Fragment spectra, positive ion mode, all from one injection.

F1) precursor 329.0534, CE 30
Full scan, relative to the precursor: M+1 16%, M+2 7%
70.0651:10[C4H8N+] 84.0807:9[C5H10N+] 86.0964:10 91.0542:100[C7H7+] 92.0573:11 116.0705:21[C5H10NO2+] 137.0594:20[C8H9O2+] 149.0267:18 186.1120:11 221.0469:8[C12H10KN2+] 285.0850:21 285.9929:9 286.1088:66 311.0915:13
Annotation: Tentatively Malonyltryptophan, O=C(O)CC(=O)NC(Cc1c[nH]c2ccccc12)C(=O)O (C14H14N2O5, [M+K]+). This ion alone may not settle the call. (p = 0.55). Eluted at 2.9 min.

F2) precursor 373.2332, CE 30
82.0651:21[C5H8N+] 84.0807:100[C5H10N+] 130.0863:19[C6H12NO2+] 137.0598:29[C8H9O2+] 191.1067:11[C12H15O2+] 201.0546:59[C12H9O3+] 219.0648:12 307.0964:13 309.2173:25[C17H29N2O3+ loss of CH2O2 + H2O] 313.1069:11 325.1062:30 355.1183:25 355.2226:96[C18H31N2O5+ loss of H2O] 373.2321:42[C18H33N2O6+ (precursor)]
Annotation: Best ion formula, uncertain: C18H33N2O6+. The call may need more than this one scan. (p = 0.73) The spectrum may be mixed. Eluted at 2.9 min.

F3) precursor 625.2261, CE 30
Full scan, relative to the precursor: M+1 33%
205.0470:43[C9H10NaO4+] 206.0508:2 415.1364:5[C20H24NaO8+] 428.1440:3 429.1516:9[C21H26NaO8+] 625.2250:100[C31H38NaO12+ (precursor)]
Annotation: Best ion formula, uncertain: C31H38NaO12+. (p = 0.67). Eluted at 3.0 min.

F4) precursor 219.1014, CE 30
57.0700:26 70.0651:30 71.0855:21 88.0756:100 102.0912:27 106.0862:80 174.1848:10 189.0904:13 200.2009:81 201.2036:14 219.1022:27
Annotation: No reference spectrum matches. No confident formula. Small ions: 102.0912 C5H12NO+, 88.0756 C4H10NO+, 71.0855 C5H11+, 70.0651 C4H8N+, 57.0700 C4H9+. The spectrum may be mixed. Eluted at 3.0 min.

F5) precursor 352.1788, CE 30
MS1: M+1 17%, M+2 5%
81.0699:35[C6H9+] 88.0393:58[C3H6NO2+] 120.0114:29[C3H6NO2S+] 122.0271:32[C3H8NO2S+] 130.0651:29[C9H8N+] 138.0220:83[C3H8NO3S+] 144.0806:37[C10H10N+] 159.0917:100 177.1276:32[C12H17O+] 195.1380:71[C12H19O2+] 213.1485:33[C12H21O3+] 229.1257:89[C12H21O2S+] 334.1677:82[C15H28NO5S+ loss of H2O] 335.1371:61
Annotation: C15H30NO6S+; most likely C15H29NO6S as [M+H]+. No structure assigned. Likely class: Carboxylic acids and derivatives. A better scan would help confirm this. (p = 0.87). Eluted at 3.0 min.

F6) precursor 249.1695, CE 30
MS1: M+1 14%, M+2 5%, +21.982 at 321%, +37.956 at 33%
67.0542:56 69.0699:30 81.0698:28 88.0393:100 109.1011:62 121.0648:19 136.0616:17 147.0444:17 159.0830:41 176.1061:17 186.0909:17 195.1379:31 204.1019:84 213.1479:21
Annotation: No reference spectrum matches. No confident formula. Neutral losses: 2 H2O to 213.1479, 3 H2O to 195.1379. Small ions: 69.0699 C5H9+. Eluted at 3.0 min.

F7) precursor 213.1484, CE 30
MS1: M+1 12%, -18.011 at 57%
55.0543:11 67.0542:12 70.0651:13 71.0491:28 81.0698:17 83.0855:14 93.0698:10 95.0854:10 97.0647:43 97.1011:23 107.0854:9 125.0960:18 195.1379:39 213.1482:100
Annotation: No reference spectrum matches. No confident formula. Neutral losses: H2O to 195.1379. Small ions: 125.0960 C8H13O+, 107.0854 C8H11+, 97.1011 C7H13+, 97.0647 C6H9O+, 95.0854 C7H11+, 93.0698 C7H9+, 83.0855 C6H11+, 81.0698 C6H9+, 71.0491 C4H7O+, 67.0542 C5H7+, 55.0543 C4H7+. Eluted at 3.0 min.

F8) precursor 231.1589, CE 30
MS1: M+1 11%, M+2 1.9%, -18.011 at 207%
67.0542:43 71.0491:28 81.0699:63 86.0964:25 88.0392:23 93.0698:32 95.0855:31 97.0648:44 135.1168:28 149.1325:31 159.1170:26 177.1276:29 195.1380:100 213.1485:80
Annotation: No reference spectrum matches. No confident formula. Neutral losses: H2O to 213.1485, 2 H2O to 195.1380, 3 H2O to 177.1276. Small ions: 97.0648 C6H9O+, 95.0855 C7H11+, 86.0964 C5H12N+, 81.0699 C6H9+, 71.0491 C4H7O+, 67.0542 C5H7+. Eluted at 3.0 min.

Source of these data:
Sample origin: Medicago sativa (alfalfa silage)
Acquired on: Thermo Orbitrap Exploris 120
Sample: material: alfalfa silage; method: positive mode; treatment: no inoculation (water spray control); chromatography: Reversed phase; Phenomenex Kinetex HILIC (50 x 2.1 mm, 2.6 μm); factor: No inoculation; sample source: CK Silage
Data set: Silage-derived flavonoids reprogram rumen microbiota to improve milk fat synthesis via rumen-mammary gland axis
